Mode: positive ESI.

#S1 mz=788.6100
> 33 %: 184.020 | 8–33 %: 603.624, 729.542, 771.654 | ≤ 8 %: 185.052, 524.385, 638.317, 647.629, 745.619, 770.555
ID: Tentative composition C44H87NO8P+. This scan alone may not settle the call. Retention 82.6 min.

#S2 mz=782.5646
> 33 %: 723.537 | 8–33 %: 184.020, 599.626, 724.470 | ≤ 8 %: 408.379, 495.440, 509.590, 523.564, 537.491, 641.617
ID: Tentative composition C44H81NO8P+. This scan alone may not settle the call. Retention 83.6 min.

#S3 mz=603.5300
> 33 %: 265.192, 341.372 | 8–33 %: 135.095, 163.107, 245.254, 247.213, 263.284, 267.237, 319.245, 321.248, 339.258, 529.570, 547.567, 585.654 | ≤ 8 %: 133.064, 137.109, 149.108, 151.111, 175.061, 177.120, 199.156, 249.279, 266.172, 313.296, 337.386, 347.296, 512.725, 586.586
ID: Tentative composition C39H71O4+. This scan alone may not settle the call. Some main peaks are unassigned, so the spectrum may be mixed. Retention 83.3 min.

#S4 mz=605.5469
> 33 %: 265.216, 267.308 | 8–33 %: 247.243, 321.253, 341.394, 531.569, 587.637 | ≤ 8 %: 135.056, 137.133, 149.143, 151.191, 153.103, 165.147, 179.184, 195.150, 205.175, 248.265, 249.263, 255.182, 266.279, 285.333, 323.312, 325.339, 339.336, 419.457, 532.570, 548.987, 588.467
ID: Tentative composition C39H73O4+. Retention 83.3 min.

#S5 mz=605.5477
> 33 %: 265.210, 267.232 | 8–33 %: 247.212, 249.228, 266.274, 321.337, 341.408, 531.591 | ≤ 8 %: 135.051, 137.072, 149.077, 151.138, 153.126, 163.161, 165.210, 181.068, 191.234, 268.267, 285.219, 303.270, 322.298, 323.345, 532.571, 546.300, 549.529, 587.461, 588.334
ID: Tentative composition C39H73O4+. This scan alone may not settle the call. Retention 84.3 min.

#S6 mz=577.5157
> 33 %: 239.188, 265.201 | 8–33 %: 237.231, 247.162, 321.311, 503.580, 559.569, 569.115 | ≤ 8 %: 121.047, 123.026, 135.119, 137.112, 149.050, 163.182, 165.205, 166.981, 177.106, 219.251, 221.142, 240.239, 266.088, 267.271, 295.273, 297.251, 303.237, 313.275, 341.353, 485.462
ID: The ion is C37H69O4+. This scan alone may not settle the call. Some main peaks are unassigned, so the spectrum may be mixed. Retention 82.7 min.

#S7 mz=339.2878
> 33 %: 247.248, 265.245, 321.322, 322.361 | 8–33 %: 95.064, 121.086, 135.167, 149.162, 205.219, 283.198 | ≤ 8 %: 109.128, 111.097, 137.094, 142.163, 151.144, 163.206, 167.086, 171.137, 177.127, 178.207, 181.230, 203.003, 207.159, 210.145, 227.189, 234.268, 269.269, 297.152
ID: Tentative composition C21H39O3+. This scan alone may not settle the call. Some main peaks are unassigned, so the spectrum may be mixed. Retention 84.5 min.

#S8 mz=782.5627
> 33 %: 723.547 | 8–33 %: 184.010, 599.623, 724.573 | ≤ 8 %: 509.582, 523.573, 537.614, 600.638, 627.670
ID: Tentative composition C44H81NO8P+. This scan alone may not settle the call. Some main peaks are unassigned, so the spectrum may be mixed. Retention 84.6 min.

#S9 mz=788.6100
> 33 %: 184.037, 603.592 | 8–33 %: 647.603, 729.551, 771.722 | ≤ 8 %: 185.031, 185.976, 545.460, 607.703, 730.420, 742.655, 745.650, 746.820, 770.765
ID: Tentative composition C44H87NO8P+. This scan alone may not settle the call. Retention 83.7 min.
Fragment ions: 184.037 = C4H11NO5P+

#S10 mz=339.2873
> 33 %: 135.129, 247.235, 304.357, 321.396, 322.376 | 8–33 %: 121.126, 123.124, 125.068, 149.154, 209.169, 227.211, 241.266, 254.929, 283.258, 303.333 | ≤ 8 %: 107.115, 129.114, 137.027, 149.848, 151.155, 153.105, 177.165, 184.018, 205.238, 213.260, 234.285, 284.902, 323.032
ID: The ion is C21H39O3+. This scan alone may not settle the call. Some main peaks are unassigned, so the spectrum may be mixed. Retention 83.4 min.

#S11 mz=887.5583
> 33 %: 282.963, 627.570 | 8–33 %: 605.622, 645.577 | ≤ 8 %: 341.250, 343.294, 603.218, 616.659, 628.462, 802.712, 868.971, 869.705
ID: Tentatively the lipid PI 38:4 (C47H83O13P, [M+H]+). This scan alone may not settle the call. Retention 82.6 min.
Fragment ions: 605.622 = C41H81O2+ | 627.570 = C42H75O3+ | 645.577 = C42H77O4+

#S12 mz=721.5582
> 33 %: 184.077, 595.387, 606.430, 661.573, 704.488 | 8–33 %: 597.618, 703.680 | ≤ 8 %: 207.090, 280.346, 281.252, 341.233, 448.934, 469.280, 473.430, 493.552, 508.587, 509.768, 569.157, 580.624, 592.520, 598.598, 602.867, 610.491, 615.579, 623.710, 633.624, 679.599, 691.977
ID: Tentative composition C42H78N2O5P+. This scan alone may not settle the call. Retention 83.1 min.

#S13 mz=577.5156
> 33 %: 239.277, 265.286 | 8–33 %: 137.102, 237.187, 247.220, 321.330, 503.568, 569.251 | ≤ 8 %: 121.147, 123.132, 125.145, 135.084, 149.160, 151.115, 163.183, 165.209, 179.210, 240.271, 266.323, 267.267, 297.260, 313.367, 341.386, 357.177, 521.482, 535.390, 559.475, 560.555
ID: The ion is C37H69O4+. This scan alone may not settle the call. Some main peaks are unassigned, so the spectrum may be mixed. Retention 83.8 min.

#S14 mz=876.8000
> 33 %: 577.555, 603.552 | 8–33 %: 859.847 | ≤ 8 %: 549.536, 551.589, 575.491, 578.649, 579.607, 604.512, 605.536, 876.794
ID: Tentative composition C55H106NO6+. Retention 83.5 min.
Fragment ions: 577.555 = C38H73O3+ | 579.607 = C39H79O2+ | 603.552 = C36H75O6+ | 876.794 = precursor

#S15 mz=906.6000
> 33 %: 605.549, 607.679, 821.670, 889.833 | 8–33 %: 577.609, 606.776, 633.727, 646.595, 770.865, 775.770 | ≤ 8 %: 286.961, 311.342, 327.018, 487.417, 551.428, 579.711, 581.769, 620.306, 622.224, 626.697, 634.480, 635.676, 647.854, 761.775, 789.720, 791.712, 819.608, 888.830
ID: Tentative composition C47H89NO13P+. Another ion of the same compound would help confirm this. Retention 84.0 min.

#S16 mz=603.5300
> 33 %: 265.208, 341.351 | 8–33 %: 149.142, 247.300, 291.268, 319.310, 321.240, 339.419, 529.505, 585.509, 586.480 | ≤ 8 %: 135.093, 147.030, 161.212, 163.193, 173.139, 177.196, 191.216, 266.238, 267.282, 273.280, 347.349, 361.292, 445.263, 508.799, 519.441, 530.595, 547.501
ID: Tentative composition C39H71O4+. This scan alone may not settle the call. Some main peaks are unassigned, so the spectrum may be mixed. Retention 84.4 min.

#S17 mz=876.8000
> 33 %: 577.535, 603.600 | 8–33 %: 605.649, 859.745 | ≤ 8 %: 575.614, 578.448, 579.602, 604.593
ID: Tentative composition C55H106NO6+. This scan alone may not settle the call. Retention 82.5 min.

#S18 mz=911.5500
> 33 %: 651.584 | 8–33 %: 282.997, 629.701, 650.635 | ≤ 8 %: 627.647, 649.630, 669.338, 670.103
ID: Tentatively the lipid PI 40:7 (C49H81O13P, [M+H]+). What was isolated is the M+2 isotope of that ion. Retention 83.9 min.

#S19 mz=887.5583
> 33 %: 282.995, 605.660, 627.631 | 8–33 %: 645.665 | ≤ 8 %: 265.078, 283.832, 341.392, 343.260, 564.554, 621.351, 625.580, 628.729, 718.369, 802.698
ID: Tentative composition C45H85NaO13P+. This scan alone may not settle the call. Retention 83.7 min.

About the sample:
Species: Homo sapiens
Acquired on: LTQ Orbitrap Velos
Preparation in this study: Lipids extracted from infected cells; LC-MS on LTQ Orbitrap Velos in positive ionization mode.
Material: cells
Treatment: icSARS-CoV infection
Time: 24 h post-infection
Dose: MOI 5
Strain: 2B4
Method: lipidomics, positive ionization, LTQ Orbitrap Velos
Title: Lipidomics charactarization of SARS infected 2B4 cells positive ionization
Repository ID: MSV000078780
